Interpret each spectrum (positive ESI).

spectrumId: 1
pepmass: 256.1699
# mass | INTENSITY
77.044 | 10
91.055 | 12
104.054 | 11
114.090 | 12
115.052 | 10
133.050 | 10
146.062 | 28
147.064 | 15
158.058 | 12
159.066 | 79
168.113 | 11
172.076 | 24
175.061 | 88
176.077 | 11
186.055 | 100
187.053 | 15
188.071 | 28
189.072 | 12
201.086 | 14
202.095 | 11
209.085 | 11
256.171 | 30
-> Best ion formula, uncertain: C17H22NO+. A better scan would help confirm this. Much of the strong signal is not assigned to this ion. It comes off at 249 s.

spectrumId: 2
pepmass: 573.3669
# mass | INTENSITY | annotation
146.019 | 4 | 
159.069 | 4 | 
162.049 | 5 | 
172.077 | 6 | C11H10NO+
188.083 | 4 | 
200.078 | 5 | 
215.137 | 4 | 
262.158 | 4 | 
269.181 | 3 | 
272.208 | 3 | 
284.200 | 6 | C19H26NO+
286.181 | 62 | C18H24NO2+
287.182 | 18 | 
288.195 | 100 | C18H26NO2+
289.185 | 4 | 
298.213 | 6 | 
300.186 | 5 | 
302.089 | 3 | 
438.244 | 4 | 
467.417 | 5 | 
479.218 | 4 | 
489.839 | 3 | 
-> Best ion formula, uncertain: C36H49N2O4+. It comes off at 261 s.

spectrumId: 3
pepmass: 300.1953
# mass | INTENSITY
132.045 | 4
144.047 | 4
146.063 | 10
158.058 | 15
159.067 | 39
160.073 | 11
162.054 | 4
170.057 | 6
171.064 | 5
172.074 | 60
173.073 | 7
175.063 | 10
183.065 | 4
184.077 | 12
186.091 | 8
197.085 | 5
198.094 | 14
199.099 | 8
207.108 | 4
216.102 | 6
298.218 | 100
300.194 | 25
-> C19H26NO2+; most likely C19H25NO2 as [M+H]+. No structure assigned. It comes off at 265 s.

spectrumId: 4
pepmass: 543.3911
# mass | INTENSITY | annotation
159.061 | 4 | 
184.075 | 3 | 
185.079 | 4 | 
215.035 | 3 | 
226.254 | 3 | 
256.972 | 3 | 
260.067 | 2 | 
260.162 | 3 | 
269.252 | 4 | 
270.183 | 66 | C18H24NO+
271.182 | 19 | C17H23N2O+
272.199 | 100 | C18H26NO+
273.204 | 23 | 
274.194 | 4 | 
286.185 | 5 | 
288.194 | 14 | C18H26NO2+
326.171 | 3 | 
347.043 | 3 | 
442.498 | 5 | 
443.988 | 3 | 
461.688 | 4 | 
485.139 | 2 | 
-> Best ion formula, uncertain: C36H51N2O2+. It comes off at 267 s.

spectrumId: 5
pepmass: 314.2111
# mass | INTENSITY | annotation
146.059 | 8 | C9H8NO+
158.063 | 14 | 
159.067 | 70 | 
160.074 | 18 | C10H10NO+
172.077 | 53 | C11H10NO+
173.079 | 11 | 
174.056 | 7 | C10H8NO2+
175.066 | 19 | 
176.061 | 9 | 
184.078 | 29 | 
186.086 | 7 | 
188.070 | 10 | C11H10NO2+
196.074 | 7 | 
198.091 | 13 | C13H12NO+
209.094 | 6 | 
212.104 | 16 | 
216.102 | 13 | C13H14NO2+ (C7H14 lost)
226.123 | 6 | C15H16NO+ (C5H12O lost)
244.133 | 7 | C15H18NO2+ (C5H10 lost)
296.199 | 19 | C20H26NO+ (H2O lost)
312.188 | 10 | 
314.212 | 100 | C20H28NO2+ precursor
-> C20H28NO2+; most likely C20H27NO2 as [M+H]+. No structure assigned. Likely class: Quinolines and derivatives. It comes off at 269 s.
Structure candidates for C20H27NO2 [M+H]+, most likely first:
  2-((Z)-undec-4'-enyl)-4-hydroxyquinoline N-oxide, CCCCCCC=CCCCc1cc(O)c2ccccc2[n+]1[O-], p=0.30
  something else, p=0.70

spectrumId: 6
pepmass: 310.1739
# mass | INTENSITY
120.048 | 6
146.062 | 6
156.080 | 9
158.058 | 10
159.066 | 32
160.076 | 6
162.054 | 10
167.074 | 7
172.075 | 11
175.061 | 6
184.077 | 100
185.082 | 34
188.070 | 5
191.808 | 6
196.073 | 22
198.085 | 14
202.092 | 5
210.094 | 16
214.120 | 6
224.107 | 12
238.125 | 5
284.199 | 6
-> Reads as calcium adduct ion (CaC18H26N2+). It comes off at 276 s.

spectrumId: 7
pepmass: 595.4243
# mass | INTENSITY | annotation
132.977 | 4 | 
156.045 | 3 | 
171.048 | 4 | 
180.889 | 4 | 
199.034 | 4 | 
203.055 | 4 | 
284.201 | 6 | C19H26NO+
288.194 | 5 | C18H26NO2+
289.190 | 4 | C17H25N2O2+
296.207 | 11 | 
297.210 | 9 | 
297.300 | 5 | 
298.216 | 100 | C20H28NO+
299.217 | 11 | 
301.016 | 3 | 
314.214 | 15 | C20H28NO2+
315.226 | 6 | 
325.193 | 5 | 
-> Best ion formula, uncertain: C40H55N2O2+. Likely class: Quinolines and derivatives. It comes off at 280 s.

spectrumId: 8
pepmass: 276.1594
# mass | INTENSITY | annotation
132.074 | 8 | 
142.057 | 4 | 
144.070 | 5 | 
146.061 | 5 | C9H8NO+
147.070 | 15 | 
160.067 | 7 | 
167.078 | 5 | 
173.079 | 7 | 
174.079 | 4 | 
175.064 | 100 | 
176.066 | 4 | 
188.070 | 28 | C11H10NO2+ (C5H12O lost)
202.091 | 20 | 
204.074 | 6 | 
212.119 | 4 | 
219.167 | 10 | 
247.096 | 5 | 
258.148 | 11 | C16H20NO2+ (H2O lost)
274.180 | 80 | 
-> Best ion formula, uncertain: C16H22NO3+. A better scan would help confirm this. It comes off at 282 s.
Structure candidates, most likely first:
  2-heptyl-1,3-dihydroxyquinolin-4-one, CCCCCCCc1c(O)c(=O)c2ccccc2n1O as [M+H]+, p=0.09
  1-hydroxy-2-(7-hydroxyheptyl)quinolin-1-ium-4-ol, OCCCCCCCc1cc(O)c2ccccc2[n+]1O as [M+H]+, p=0.07
  3-hydroxy-2-(7-hydroxyheptyl)-1H-quinolin-4-one, OCCCCCCCc1nc2ccccc2c(O)c1O as [M+H]+ (in silico), p=0.07
  something else, p=0.77

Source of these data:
Source: Pseudomonas aeruginosa
Mass spectrometer: microTOF LC
Study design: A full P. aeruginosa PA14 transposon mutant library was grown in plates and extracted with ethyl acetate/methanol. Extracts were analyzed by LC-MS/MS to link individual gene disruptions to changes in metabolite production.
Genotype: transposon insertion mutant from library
Strain: PA14
Extract: ethyl acetate/methanol
Title: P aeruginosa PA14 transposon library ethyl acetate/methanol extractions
Keywords: proteomics
